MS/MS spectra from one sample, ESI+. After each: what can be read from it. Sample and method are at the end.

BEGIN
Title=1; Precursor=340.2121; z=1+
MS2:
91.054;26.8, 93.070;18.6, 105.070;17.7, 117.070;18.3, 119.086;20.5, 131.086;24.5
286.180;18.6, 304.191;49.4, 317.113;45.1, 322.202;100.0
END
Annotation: Low-mass fragments fit 131.086 C10H11+, 119.086 C9H11+, 117.070 C9H9+, 105.070 C8H9+, 93.070 C7H9+, 91.054 C7H7+. Often a marker: 91.054 (benzyl or tropylium); isomers are possible. Observed at 374 s.

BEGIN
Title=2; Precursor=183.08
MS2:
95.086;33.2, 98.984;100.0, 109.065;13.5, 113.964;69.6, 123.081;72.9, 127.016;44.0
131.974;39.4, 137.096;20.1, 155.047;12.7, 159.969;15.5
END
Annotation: Low-mass fragments fit 109.065 C7H9O+, 95.086 C7H11+. Observed at 322 s.

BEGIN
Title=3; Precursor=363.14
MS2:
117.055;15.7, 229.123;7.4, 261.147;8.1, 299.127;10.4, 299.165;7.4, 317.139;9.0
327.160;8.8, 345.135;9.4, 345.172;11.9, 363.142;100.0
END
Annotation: Low-mass fragments fit 117.055 C5H9O3+. Observed at 327 s.

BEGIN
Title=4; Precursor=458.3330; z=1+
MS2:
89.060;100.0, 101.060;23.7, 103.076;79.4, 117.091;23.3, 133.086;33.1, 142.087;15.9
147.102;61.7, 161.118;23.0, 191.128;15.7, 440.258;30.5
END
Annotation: Low-mass fragments fit 161.118 C8H17O3+, 147.102 C7H15O3+, 142.087 C7H12NO2+, 133.086 C6H13O3+, 117.091 C6H13O2+, 103.076 C5H11O2+, 101.060 C5H9O2+, 89.060 C4H9O2+. Often a marker: 133.086 (polyethylene glycol unit), 89.060 (polyethylene glycol unit); isomers are possible. Observed at 357 s.

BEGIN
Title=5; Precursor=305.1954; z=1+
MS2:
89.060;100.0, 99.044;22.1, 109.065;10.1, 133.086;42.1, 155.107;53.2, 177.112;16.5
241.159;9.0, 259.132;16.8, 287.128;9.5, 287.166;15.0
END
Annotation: Low-mass fragments fit 155.107 C9H15O2+, 133.086 C6H13O3+, 99.044 C5H7O2+, 89.060 C4H9O2+. Often a marker: 133.086 (polyethylene glycol unit), 89.060 (polyethylene glycol unit); isomers are possible. Observed at 343 s.

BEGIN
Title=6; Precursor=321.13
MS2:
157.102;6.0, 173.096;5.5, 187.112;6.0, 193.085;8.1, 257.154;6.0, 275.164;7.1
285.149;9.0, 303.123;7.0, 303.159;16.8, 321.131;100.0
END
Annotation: Low-mass fragments fit 157.102 C12H13+. Observed at 377 s.

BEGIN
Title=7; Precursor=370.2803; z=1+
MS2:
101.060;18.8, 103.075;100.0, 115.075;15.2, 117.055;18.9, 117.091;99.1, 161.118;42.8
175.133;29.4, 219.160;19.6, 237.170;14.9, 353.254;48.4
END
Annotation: Low-mass fragments fit 161.118 C8H17O3+, 117.091 C6H13O2+, 117.055 C5H9O3+, 115.075 C6H11O2+, 103.075 C5H11O2+, 101.060 C5H9O2+. Observed at 334 s.

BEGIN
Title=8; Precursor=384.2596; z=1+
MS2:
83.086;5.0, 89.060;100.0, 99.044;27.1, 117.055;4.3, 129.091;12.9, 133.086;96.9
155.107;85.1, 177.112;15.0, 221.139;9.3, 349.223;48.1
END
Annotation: Low-mass fragments fit 155.107 C9H15O2+, 133.086 C6H13O3+, 129.091 C7H13O2+, 99.044 C5H7O2+, 89.060 C4H9O2+. Often a marker: 133.086 (polyethylene glycol unit), 89.060 (polyethylene glycol unit); isomers are possible. Observed at 353 s.

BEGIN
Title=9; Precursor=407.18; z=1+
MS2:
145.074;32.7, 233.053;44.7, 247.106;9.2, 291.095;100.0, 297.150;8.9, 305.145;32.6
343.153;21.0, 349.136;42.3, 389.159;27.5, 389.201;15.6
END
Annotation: Unassigned. Observed at 362 s.

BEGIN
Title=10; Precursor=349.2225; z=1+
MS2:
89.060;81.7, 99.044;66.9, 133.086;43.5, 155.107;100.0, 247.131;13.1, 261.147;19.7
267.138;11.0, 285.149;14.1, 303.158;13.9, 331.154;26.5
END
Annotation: Low-mass fragments fit 155.107 C9H15O2+, 133.086 C6H13O3+, 99.044 C5H7O2+, 89.060 C4H9O2+. Often a marker: 133.086 (polyethylene glycol unit), 89.060 (polyethylene glycol unit); isomers are possible. Observed at 354 s.

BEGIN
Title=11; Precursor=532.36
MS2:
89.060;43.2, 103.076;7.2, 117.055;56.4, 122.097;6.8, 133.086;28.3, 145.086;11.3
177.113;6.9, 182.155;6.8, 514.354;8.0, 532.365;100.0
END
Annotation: Low-mass fragments fit 145.086 C7H13O3+, 133.086 C6H13O3+, 122.097 C8H12N+, 117.055 C5H9O3+, 103.076 C5H11O2+, 89.060 C4H9O2+. Often a marker: 133.086 (polyethylene glycol unit), 89.060 (polyethylene glycol unit); isomers are possible. Observed at 337 s.

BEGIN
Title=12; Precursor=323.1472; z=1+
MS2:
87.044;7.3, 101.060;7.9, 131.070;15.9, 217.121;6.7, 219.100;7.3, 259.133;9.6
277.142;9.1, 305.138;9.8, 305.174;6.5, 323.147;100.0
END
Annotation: Low-mass fragments fit 131.070 C6H11O3+, 101.060 C5H9O2+, 87.044 C4H7O2+. Observed at 335 s.

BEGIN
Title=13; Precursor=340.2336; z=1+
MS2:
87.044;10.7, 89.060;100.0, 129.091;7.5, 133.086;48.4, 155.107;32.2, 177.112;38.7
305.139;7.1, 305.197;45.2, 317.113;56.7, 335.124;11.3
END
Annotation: Low-mass fragments fit 133.086 C6H13O3+, 129.091 C7H13O2+, 89.060 C4H9O2+, 87.044 C4H7O2+. Often a marker: 133.086 (polyethylene glycol unit), 89.060 (polyethylene glycol unit); isomers are possible. Observed at 343 s.

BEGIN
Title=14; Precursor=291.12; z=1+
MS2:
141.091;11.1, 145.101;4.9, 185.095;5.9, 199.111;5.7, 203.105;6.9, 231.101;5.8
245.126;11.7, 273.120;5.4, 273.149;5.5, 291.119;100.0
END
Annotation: Low-mass fragments fit 141.091 C8H13O2+. Observed at 311 s.

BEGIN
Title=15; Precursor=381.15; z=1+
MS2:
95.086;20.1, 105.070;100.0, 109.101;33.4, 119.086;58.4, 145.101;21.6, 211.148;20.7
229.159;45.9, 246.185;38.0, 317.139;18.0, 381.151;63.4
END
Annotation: Low-mass fragments fit 145.101 C11H13+, 119.086 C9H11+, 109.101 C8H13+, 105.070 C8H9+, 95.086 C7H11+. Observed at 312 s.

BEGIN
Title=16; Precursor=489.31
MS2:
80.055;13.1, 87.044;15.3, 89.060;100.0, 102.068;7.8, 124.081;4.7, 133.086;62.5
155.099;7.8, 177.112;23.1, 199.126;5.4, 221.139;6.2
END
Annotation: Low-mass fragments fit 133.086 C6H13O3+, 89.060 C4H9O2+, 87.044 C4H7O2+. Often a marker: 133.086 (polyethylene glycol unit), 89.060 (polyethylene glycol unit); isomers are possible. Observed at 328 s.

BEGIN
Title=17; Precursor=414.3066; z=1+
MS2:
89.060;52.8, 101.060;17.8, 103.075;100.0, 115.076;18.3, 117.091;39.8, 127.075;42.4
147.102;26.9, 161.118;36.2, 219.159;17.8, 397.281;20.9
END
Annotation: Low-mass fragments fit 161.118 C8H17O3+, 147.102 C7H15O3+, 127.075 C7H11O2+, 117.091 C6H13O2+, 115.076 C6H11O2+, 103.075 C5H11O2+, 101.060 C5H9O2+, 89.060 C4H9O2+. Often a marker: 89.060 (polyethylene glycol unit); isomers are possible. Observed at 343 s.

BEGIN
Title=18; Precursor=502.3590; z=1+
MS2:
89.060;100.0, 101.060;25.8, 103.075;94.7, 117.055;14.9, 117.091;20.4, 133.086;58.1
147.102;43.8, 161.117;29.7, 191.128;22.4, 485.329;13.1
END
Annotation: Low-mass fragments fit 147.102 C7H15O3+, 133.086 C6H13O3+, 117.091 C6H13O2+, 117.055 C5H9O3+, 103.075 C5H11O2+, 101.060 C5H9O2+, 89.060 C4H9O2+. Often a marker: 133.086 (polyethylene glycol unit), 89.060 (polyethylene glycol unit); isomers are possible. Observed at 358 s.

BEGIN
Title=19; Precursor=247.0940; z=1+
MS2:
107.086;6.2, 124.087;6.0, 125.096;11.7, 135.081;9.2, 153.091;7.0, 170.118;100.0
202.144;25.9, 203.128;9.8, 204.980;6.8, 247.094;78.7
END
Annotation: Low-mass fragments fit 170.118 C9H16NO2+, 135.081 C9H11O+, 125.096 C8H13O+, 124.087 C6H10N3+, 107.086 C8H11+. Observed at 333 s.

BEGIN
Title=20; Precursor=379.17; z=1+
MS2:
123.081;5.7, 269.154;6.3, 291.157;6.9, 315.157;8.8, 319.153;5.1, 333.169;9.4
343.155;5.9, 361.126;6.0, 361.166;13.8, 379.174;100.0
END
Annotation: Low-mass fragments fit 123.081 C8H11O+. Observed at 346 s.

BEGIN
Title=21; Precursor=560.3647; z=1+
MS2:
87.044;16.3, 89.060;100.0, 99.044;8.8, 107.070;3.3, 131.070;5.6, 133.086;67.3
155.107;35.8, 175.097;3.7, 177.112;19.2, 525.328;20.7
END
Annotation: Low-mass fragments fit 155.107 C9H15O2+, 133.086 C6H13O3+, 131.070 C6H11O3+, 99.044 C5H7O2+, 89.060 C4H9O2+, 87.044 C4H7O2+. Often a marker: 133.086 (polyethylene glycol unit), 89.060 (polyethylene glycol unit); isomers are possible. Observed at 385 s.

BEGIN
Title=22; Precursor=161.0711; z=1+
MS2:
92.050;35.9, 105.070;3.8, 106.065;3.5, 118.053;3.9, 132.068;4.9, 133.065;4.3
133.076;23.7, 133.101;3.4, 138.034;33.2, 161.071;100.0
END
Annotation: Low-mass fragments fit 133.076 C8H9N2+, 106.065 C7H8N+, 105.070 C8H9+, 92.050 C6H6N+. Observed at 364 s.

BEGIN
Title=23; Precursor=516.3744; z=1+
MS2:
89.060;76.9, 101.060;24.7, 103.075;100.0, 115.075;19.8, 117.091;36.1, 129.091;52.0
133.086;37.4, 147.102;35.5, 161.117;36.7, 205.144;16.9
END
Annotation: Low-mass fragments fit 161.117 C8H17O3+, 147.102 C7H15O3+, 133.086 C6H13O3+, 129.091 C7H13O2+, 117.091 C6H13O2+, 115.075 C6H11O2+, 103.075 C5H11O2+, 101.060 C5H9O2+, 89.060 C4H9O2+. Often a marker: 133.086 (polyethylene glycol unit), 89.060 (polyethylene glycol unit); isomers are possible. Observed at 389 s.

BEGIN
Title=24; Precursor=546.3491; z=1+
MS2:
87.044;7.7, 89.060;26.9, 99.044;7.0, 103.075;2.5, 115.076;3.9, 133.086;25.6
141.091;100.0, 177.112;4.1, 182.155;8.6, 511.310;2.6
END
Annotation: Low-mass fragments fit 141.091 C8H13O2+, 133.086 C6H13O3+, 99.044 C5H7O2+, 89.060 C4H9O2+, 87.044 C4H7O2+. Often a marker: 133.086 (polyethylene glycol unit), 89.060 (polyethylene glycol unit); isomers are possible. Observed at 357 s.

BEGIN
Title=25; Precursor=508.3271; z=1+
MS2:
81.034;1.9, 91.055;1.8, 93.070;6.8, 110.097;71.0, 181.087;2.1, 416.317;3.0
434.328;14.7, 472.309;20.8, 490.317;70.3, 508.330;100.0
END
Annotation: Low-mass fragments fit 110.097 C7H12N+, 93.070 C7H9+. Observed at 345 s.

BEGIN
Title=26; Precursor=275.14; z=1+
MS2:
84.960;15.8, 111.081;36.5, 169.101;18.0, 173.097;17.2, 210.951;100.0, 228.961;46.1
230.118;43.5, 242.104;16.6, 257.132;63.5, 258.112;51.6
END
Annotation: Low-mass fragments fit 169.101 C13H13+, 111.081 C7H11O+. Observed at 383 s.

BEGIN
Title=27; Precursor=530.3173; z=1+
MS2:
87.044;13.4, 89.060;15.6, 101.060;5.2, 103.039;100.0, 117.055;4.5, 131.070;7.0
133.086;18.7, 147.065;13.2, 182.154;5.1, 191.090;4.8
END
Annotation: Low-mass fragments fit 147.065 C6H11O4+, 133.086 C6H13O3+, 131.070 C6H11O3+, 103.039 C4H7O3+, 101.060 C5H9O2+, 89.060 C4H9O2+, 87.044 C4H7O2+. Often a marker: 133.086 (polyethylene glycol unit), 89.060 (polyethylene glycol unit); isomers are possible. Observed at 387 s.

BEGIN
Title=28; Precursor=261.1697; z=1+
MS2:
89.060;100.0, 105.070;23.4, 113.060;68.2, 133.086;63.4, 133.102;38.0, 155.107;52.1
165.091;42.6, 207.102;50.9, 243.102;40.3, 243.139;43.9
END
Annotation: Low-mass fragments fit 155.107 C9H15O2+, 133.102 C10H13+, 133.086 C6H13O3+, 113.060 C6H9O2+, 89.060 C4H9O2+. Often a marker: 133.086 (polyethylene glycol unit), 89.060 (polyethylene glycol unit); isomers are possible. Observed at 331 s.

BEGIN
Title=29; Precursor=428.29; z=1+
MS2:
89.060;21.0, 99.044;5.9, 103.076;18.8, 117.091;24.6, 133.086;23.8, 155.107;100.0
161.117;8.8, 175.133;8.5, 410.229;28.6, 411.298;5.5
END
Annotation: Low-mass fragments fit 161.117 C8H17O3+, 155.107 C9H15O2+, 133.086 C6H13O3+, 117.091 C6H13O2+, 103.076 C5H11O2+, 99.044 C5H7O2+, 89.060 C4H9O2+. Often a marker: 133.086 (polyethylene glycol unit), 89.060 (polyethylene glycol unit); isomers are possible. Observed at 377 s.

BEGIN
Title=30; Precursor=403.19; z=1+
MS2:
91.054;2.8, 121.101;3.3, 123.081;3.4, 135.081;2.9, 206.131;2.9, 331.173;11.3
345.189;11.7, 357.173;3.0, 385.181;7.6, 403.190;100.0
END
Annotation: Low-mass fragments fit 135.081 C9H11O+, 123.081 C8H11O+, 121.101 C9H13+, 91.054 C7H7+. Often a marker: 91.054 (benzyl or tropylium); isomers are possible. Observed at 363 s.

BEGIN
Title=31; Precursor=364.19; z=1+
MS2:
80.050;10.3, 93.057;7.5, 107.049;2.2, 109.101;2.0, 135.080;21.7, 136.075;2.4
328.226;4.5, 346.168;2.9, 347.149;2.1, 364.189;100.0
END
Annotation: Low-mass fragments fit 135.080 C9H11O+, 109.101 C8H13+, 107.049 C7H7O+, 80.050 C5H6N+. Observed at 387 s.

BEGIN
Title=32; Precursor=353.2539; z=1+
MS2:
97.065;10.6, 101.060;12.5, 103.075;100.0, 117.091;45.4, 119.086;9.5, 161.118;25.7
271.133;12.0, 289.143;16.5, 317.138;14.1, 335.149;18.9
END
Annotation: Low-mass fragments fit 161.118 C8H17O3+, 119.086 C9H11+, 117.091 C6H13O2+, 103.075 C5H11O2+, 101.060 C5H9O2+, 97.065 C6H9O+. Observed at 336 s.

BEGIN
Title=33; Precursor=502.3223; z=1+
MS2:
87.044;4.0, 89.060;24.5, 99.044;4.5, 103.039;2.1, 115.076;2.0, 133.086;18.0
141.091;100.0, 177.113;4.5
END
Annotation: Low-mass fragments fit 141.091 C8H13O2+, 133.086 C6H13O3+, 89.060 C4H9O2+. Often a marker: 133.086 (polyethylene glycol unit), 89.060 (polyethylene glycol unit); isomers are possible. Observed at 349 s.

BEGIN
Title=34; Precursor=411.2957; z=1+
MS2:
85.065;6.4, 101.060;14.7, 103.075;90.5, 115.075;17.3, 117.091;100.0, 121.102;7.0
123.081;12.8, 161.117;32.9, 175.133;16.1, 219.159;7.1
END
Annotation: Low-mass fragments fit 161.117 C8H17O3+, 123.081 C8H11O+, 121.102 C9H13+, 117.091 C6H13O2+, 115.075 C6H11O2+, 103.075 C5H11O2+, 101.060 C5H9O2+, 85.065 C5H9O+. Observed at 380 s.

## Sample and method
Sample origin: Pseudo-nitzschia multiseries
Acquired on: Q-Exactive
Material: culture dissolved organic matter
Extract: filtered (DOM)
Data set: Pseudonitzschia Metabolomes
MassIVE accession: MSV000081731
